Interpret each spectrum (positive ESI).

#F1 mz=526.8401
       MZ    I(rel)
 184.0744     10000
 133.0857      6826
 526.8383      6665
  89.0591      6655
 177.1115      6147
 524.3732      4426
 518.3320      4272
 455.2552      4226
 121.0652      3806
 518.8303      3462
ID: Small ions: 133.0857 C6H13O3+, 121.0652 C8H9O+, 89.0591 C4H9O2+. No formula scored well. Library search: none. It comes off at 6.2 min.

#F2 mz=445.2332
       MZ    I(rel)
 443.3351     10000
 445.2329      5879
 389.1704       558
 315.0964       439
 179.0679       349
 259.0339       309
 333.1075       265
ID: Best ion formula, uncertain: C20H39NaO7P+. Some main peaks are unassigned, so the spectrum may be mixed. It comes off at 6.7 min.

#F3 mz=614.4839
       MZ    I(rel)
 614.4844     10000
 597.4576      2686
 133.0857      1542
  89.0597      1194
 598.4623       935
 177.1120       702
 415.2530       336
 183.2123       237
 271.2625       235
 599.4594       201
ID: Tentatively CCCCCCCCCCCCCOCCOCCOCCOCCOCCOCCOCCOCCOCCO or a related isomer (C31H64O10, [M+NH4]+). (p = 0.51). It comes off at 6.7 min.
Fragment ions: 614.4844 precursor | 597.4576 C31H65O10+ loss of NH3 | 415.2530 C18H39O10+ | 271.2625 C17H35O2+ | 177.1120 C8H17O4+ | 133.0857 C6H13O3+ | 89.0597 C4H9O2+
Possible structures for C31H64O10 [M+NH4]+ (probability): CCCCCCCCCCCCCOCCOCCOCCOCCOCCOCCOCCOCCOCCO, p=0.37 | CC(C)CCCCCCCCCCOCCOCCOCCOCCOCCOCCOCCOCCOCCO, p=0.06 | CCCCCCCCCCC(C)COCCOCCOCCOCCOCCOCCOCCOCCOCCO, p=0.04 | none of these, p=0.53

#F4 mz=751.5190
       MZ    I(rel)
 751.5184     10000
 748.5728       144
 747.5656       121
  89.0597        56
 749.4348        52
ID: Best ion formula, uncertain: C37H76NaO13+. Another ion of the same compound would help confirm this. It comes off at 6.5 min.

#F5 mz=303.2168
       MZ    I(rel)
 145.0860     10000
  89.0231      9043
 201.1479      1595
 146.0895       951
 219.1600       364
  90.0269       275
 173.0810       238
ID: Likely dibutyl 2-butoxybutanedioate, CCCCOC(=O)CC(OCCCC)C(=O)OCCCC (C16H30O5, [M+H]+). (p = 0.72). It comes off at 6.6 min.
Fragment ions: 201.1479 C11H21O3+ | 145.0860 C7H13O3+ | 89.0231 C3H5O3+
Possible structures for C16H30O5 [M+H]+ (probability): dibutyl 2-butoxybutanedioate, CCCCOC(=O)CC(OCCCC)C(=O)OCCCC, p=0.72 | bis(2-methylpropyl) 2-(2-methylpropoxy)butanedioate, CC(C)COC(=O)CC(OCC(C)C)C(=O)OCC(C)C, p=0.03 | none of these, p=0.25

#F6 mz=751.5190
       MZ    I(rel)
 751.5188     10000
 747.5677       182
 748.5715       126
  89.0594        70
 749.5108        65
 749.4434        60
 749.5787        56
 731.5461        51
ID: Best ion formula, uncertain: C37H76NaO13+. Another ion of the same compound would help confirm this. It comes off at 6.5 min.

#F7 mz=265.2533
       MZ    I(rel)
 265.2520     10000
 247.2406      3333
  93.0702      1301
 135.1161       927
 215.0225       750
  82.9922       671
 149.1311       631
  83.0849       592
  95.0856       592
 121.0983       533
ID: Best ion formula, uncertain: C18H33O+. Possibly formed in the source. It comes off at 6.4 min.

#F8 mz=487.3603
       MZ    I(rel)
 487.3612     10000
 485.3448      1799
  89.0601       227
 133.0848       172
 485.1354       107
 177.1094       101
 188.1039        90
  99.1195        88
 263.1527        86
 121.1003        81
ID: Best ion formula, uncertain: C25H52NaO7+. Another ion of the same compound would help confirm this. It comes off at 6.4 min.

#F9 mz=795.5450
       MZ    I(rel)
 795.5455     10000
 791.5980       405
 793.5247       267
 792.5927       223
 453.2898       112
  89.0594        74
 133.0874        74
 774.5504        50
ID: Best ion formula, uncertain: C39H80NaO14+. Another ion of the same compound would help confirm this. It comes off at 6.4 min.

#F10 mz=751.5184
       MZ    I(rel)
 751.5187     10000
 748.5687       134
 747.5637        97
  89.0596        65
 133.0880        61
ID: Ion formula C37H76NaO13+; adduct and structure open. Another ion of the same compound would help confirm this. It comes off at 6.6 min.

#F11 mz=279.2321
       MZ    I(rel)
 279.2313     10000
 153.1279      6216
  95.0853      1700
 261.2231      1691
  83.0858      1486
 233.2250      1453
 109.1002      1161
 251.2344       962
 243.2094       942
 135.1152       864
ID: Ion formula C18H31O2+; adduct and structure open. A better scan would help confirm this. (p = 0.98). It comes off at 6.3 min.
Fragment ions: 279.2313 precursor | 153.1279 C10H17O+ | 109.1002 C8H13+ | 95.0853 C7H11+ | 83.0858 C6H11+

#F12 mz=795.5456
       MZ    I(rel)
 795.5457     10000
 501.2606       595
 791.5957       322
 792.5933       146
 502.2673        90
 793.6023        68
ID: Best ion formula, uncertain: C39H80NaO14+. Another ion of the same compound would help confirm this. It comes off at 6.6 min.

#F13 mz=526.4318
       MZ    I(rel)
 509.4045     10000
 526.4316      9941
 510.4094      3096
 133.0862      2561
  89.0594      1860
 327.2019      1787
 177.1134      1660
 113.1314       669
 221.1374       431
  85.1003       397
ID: Best ion formula, uncertain: C27H60NO8+. Another ion of the same compound would help confirm this. (p = 0.83). It comes off at 6.5 min.
Fragment ions: 526.4316 precursor | 509.4045 C27H57O8+ loss of NH3 | 327.2019 C14H31O8+

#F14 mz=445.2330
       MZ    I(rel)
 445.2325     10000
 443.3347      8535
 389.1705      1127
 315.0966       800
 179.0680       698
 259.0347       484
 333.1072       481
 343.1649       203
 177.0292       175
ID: Best ion formula, uncertain: C20H39NaO7P+. It comes off at 6.6 min.

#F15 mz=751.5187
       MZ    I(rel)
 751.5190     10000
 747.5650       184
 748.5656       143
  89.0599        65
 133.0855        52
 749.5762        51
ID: Ion formula C37H76NaO13+; adduct and structure open. Another ion of the same compound would help confirm this. It comes off at 6.6 min.

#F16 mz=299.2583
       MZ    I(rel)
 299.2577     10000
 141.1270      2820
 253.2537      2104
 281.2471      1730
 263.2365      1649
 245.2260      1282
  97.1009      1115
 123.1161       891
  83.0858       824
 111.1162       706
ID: Ion C18H35O3+, likely [M+H]+ of C18H34O3; structure open. (p = 0.89). It comes off at 6.5 min.
Fragment ions: 299.2577 precursor | 281.2471 C18H33O2+ loss of H2O | 263.2365 C18H31O+ loss of 2 H2O | 245.2260 C18H29+ loss of 3 H2O | 141.1270 C9H17O+ | 123.1161 C9H15+ | 111.1162 C8H15+ | 97.1009 C7H13+ | 83.0858 C6H11+
Possible structures for C18H34O3 [M+H]+ (probability): 10-Oxooctadecanoic acid, CCCCCCCCC(=O)CCCCCCCCC(=O)O, p=0.26 | FA 18:1+1O, CCCCCCCCC1OC1CCCCCCCC(=O)O, p=0.05 | none of these, p=0.69

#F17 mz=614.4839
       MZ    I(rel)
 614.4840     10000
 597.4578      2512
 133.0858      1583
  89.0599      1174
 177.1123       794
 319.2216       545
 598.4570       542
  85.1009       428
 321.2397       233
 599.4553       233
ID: Tentatively CCCCCCCCCCCCCOCCOCCOCCOCCOCCOCCOCCOCCOCCO or a related isomer (C31H64O10, [M+NH4]+). (p = 0.51). It comes off at 6.4 min.
Fragment ions: 597.4578 C31H65O10+ loss of NH3 | 177.1123 C8H17O4+ | 133.0858 C6H13O3+ | 89.0599 C4H9O2+ | 85.1009 C6H13+
Possible structures for C31H64O10 [M+NH4]+ (probability): CCCCCCCCCCCCCOCCOCCOCCOCCOCCOCCOCCOCCOCCO, p=0.37 | CC(C)CCCCCCCCCCOCCOCCOCCOCCOCCOCCOCCOCCOCCO, p=0.06 | CCCCCCCCCCC(C)COCCOCCOCCOCCOCCOCCOCCOCCOCCO, p=0.04 | none of these, p=0.53

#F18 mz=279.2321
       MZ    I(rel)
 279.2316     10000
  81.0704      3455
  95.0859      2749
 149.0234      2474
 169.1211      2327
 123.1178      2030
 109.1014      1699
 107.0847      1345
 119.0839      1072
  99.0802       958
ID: Ion formula C18H31O2+; adduct and structure open. It comes off at 6.2 min.

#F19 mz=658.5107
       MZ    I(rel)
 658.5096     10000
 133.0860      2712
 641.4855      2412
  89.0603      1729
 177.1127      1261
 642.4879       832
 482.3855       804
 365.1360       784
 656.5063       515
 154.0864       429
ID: Tentatively C13-Alcohol-10-ethoxylate, CCCCCCCCCCCCCOCCOCCOCCOCCOCCOCCOCCOCCOCCOCCO or a related isomer (C33H68O11, [M+NH4]+). Likely class: Organooxygen compounds. (p = 0.51). It comes off at 6.4 min.
Fragment ions: 658.5096 precursor | 641.4855 C33H69O11+ loss of NH3 | 177.1127 C8H17O4+ | 154.0864 C8H12NO2+ | 133.0860 C6H13O3+ | 89.0603 C4H9O2+
Possible structures for C33H68O11 [M+NH4]+ (probability): C13-Alcohol-10-ethoxylate, CCCCCCCCCCCCCOCCOCCOCCOCCOCCOCCOCCOCCOCCOCCO, p=0.40 | CC(C)CCCCCCCCCCOCCOCCOCCOCCOCCOCCOCCOCCOCCOCCO, p=0.07 | none of these, p=0.53

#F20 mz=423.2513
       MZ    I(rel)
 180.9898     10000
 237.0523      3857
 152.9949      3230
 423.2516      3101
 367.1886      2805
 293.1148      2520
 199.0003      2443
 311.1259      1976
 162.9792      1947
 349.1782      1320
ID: Likely dibutyl 2-dibutoxyphosphorylbutanedioate, CCCCOC(=O)CC(C(=O)OCCCC)P(=O)(OCCCC)OCCCC (C20H39O7P, [M+H]+). (p = 0.76). It comes off at 6.7 min.
Fragment ions: 423.2516 precursor | 367.1886 C16H32O7P+ loss of C4H8 | 349.1782 C16H30O6P+ loss of C4H10O | 311.1259 C12H24O7P+ | 293.1148 C12H22O6P+ | 237.0523 C8H14O6P+ | 199.0003 C4H8O7P+ | 180.9898 C4H6O6P+ | 162.9792 C4H4O5P+ | 152.9949 C3H6O5P+
Possible structures for C20H39O7P [M+H]+ (probability): dibutyl 2-dibutoxyphosphorylbutanedioate, CCCCOC(=O)CC(C(=O)OCCCC)P(=O)(OCCCC)OCCCC, p=0.76 | none of these, p=0.24

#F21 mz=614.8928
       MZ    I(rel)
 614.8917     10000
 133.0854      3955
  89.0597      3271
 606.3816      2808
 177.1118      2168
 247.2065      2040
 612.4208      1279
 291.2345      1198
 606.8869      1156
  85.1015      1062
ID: Small ions: 89.0597 C4H9O2+, 85.1015 C6H13+. No formula scored well. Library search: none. It comes off at 6.2 min.

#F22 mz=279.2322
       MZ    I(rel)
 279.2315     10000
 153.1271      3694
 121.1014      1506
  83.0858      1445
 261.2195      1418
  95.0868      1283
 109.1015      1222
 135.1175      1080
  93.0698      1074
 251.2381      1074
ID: Ion formula C18H31O2+; adduct and structure open. A better scan would help confirm this. (p = 0.98). It comes off at 6.3 min.
Fragment ions: 279.2315 precursor | 153.1271 C10H17O+ | 135.1175 C10H15+ | 121.1014 C9H13+ | 109.1015 C8H13+ | 93.0698 C7H9+ | 83.0858 C6H11+

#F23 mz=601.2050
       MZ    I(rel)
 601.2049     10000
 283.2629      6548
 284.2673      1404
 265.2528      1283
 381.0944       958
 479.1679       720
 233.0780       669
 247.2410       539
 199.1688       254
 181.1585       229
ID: Best ion formula, uncertain: C32H34NaO10+. A better scan would help confirm this. It comes off at 6.4 min.

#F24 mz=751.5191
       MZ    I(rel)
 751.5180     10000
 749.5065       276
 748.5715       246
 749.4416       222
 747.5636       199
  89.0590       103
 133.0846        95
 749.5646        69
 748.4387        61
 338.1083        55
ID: Best ion formula, uncertain: C37H76NaO13+. Another ion of the same compound would help confirm this. It comes off at 6.4 min.

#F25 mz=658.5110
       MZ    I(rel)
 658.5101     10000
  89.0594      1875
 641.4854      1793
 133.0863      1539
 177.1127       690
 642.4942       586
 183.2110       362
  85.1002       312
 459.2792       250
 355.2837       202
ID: Tentatively C13-Alcohol-10-ethoxylate, CCCCCCCCCCCCCOCCOCCOCCOCCOCCOCCOCCOCCOCCOCCO or a related isomer (C33H68O11, [M+NH4]+). (p = 0.52). It comes off at 6.7 min.
Fragment ions: 658.5101 precursor | 641.4854 C33H69O11+ loss of NH3 | 459.2792 C20H43O11+ | 355.2837 C21H39O4+ | 183.2110 C13H27+ | 177.1127 C8H17O4+ | 133.0863 C6H13O3+ | 89.0594 C4H9O2+ | 85.1002 C6H13+
Possible structures for C33H68O11 [M+NH4]+ (probability): C13-Alcohol-10-ethoxylate, CCCCCCCCCCCCCOCCOCCOCCOCCOCCOCCOCCOCCOCCOCCO, p=0.40 | CC(C)CCCCCCCCCCOCCOCCOCCOCCOCCOCCOCCOCCOCCOCCO, p=0.07 | none of these, p=0.53

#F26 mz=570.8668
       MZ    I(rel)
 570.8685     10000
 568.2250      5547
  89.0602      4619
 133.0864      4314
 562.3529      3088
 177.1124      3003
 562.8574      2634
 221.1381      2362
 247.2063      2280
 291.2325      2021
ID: Small ions: 133.0864 C6H13O3+, 89.0602 C4H9O2+. No formula scored well. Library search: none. It comes off at 6.2 min.

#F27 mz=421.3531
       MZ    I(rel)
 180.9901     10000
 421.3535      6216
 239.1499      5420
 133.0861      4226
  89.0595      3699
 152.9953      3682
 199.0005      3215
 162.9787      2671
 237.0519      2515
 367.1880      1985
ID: Ion C23H49O6+, likely [M+H]+ of C23H48O6; structure open. Some main peaks are unassigned, so the spectrum may be mixed. It comes off at 6.7 min.

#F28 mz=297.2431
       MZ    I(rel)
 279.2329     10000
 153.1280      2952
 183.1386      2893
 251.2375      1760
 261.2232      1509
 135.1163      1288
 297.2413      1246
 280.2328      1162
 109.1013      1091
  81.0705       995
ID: Ion C18H33O3+, likely [M+H]+ of C18H32O3; structure open. It comes off at 6.3 min.

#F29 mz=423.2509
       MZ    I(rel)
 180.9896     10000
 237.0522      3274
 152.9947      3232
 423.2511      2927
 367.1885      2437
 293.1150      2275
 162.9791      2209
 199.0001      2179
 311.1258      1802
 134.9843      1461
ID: Likely dibutyl 2-dibutoxyphosphorylbutanedioate, CCCCOC(=O)CC(C(=O)OCCCC)P(=O)(OCCCC)OCCCC (C20H39O7P, [M+H]+). (p = 0.76). It comes off at 6.6 min.
Fragment ions: 423.2511 precursor | 367.1885 C16H32O7P+ loss of C4H8 | 311.1258 C12H24O7P+ | 293.1150 C12H22O6P+ | 237.0522 C8H14O6P+ | 199.0001 C4H8O7P+ | 180.9896 C4H6O6P+ | 162.9791 C4H4O5P+ | 152.9947 C3H6O5P+ | 134.9843 C3H4O4P+
Possible structures for C20H39O7P [M+H]+ (probability): dibutyl 2-dibutoxyphosphorylbutanedioate, CCCCOC(=O)CC(C(=O)OCCCC)P(=O)(OCCCC)OCCCC, p=0.76 | none of these, p=0.24

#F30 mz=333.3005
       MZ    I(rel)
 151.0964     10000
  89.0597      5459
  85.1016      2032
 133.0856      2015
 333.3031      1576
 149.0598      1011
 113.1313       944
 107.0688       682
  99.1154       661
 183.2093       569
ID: Tentatively 2-[2-(2-tridecoxyethoxy)ethoxy]ethanol, CCCCCCCCCCCCCOCCOCCOCCO or a related isomer (C19H40O4, [M+H]+). Likely class: Organooxygen compounds. (p = 0.52). It comes off at 6.7 min.
Fragment ions: 333.3031 precursor | 151.0964 C6H15O4+ | 85.1016 C6H13+
Possible structures for C19H40O4 [M+H]+ (probability): 2-[2-(2-tridecoxyethoxy)ethoxy]ethanol, CCCCCCCCCCCCCOCCOCCOCCO, p=0.41 | none of these, p=0.59

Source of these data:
Sample origin: Homo sapiens
Acquired on: maXis
Material: feces
Data set: Danone fermentation study
